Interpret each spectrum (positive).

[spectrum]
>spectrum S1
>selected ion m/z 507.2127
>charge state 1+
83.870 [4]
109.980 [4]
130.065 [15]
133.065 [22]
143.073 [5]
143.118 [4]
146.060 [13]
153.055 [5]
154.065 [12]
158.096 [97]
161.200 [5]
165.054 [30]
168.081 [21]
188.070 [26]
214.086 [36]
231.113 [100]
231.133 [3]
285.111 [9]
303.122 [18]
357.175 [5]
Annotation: Formula candidates: C28H31N2O7+ (89% of fragment height). Assuming C28H31N2O7+: main product ions: 303.122 C17H19O5+, 285.111 C17H17O4+, 231.113 C13H15N2O2+, 214.086 C13H12NO2+, 188.070 C11H10NO2+, 168.081 C12H10N+, 165.054 C9H9O3+, 158.096 C11H12N+, 154.065 C11H8N+, 153.055 C8H9O3+, 146.060 C9H8NO+, 133.065 C9H9O+, 130.065 C9H8N+. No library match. tR 180 s.

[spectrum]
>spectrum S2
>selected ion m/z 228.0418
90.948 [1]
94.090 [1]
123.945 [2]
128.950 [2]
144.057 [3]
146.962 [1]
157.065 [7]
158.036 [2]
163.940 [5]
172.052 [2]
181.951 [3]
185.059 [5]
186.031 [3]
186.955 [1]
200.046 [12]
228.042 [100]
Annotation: Mass differences fit CO to 200.046, C2H2O to 186.031. No formula scored well. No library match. tR 181 s.

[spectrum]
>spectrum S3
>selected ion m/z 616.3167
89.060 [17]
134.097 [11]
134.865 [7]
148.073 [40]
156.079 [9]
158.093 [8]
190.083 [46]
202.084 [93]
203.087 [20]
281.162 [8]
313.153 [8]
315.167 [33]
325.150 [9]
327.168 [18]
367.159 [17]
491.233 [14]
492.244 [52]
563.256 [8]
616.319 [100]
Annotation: [M+Na]+ of C33H44N4O6; best candidate, uncertain: Urobilinogen, CCC1=C(C)C(Cc2[nH]c(Cc3[nH]c(CC4NC(=O)C(C)=C4CC)c(C)c3CCC(=O)O)c(CCC(=O)O)c2C)NC1=O. What was isolated is the M+1 isotope of that ion. Confidence 0.50. tR 184 s.

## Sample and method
Listed for the study as a whole: Homo sapiens, Solanum lycopersicum
Mass spectrometer: Q Exactive
Extract: 70/30 methanol/water, SPE
Material: mixture of extracts
Method: C18-polar chromatography, positive mode, Q Exactive
Group: mixture percent fecal 1_fecal 2_tomato_serum: 0_75_0_25
Dataset: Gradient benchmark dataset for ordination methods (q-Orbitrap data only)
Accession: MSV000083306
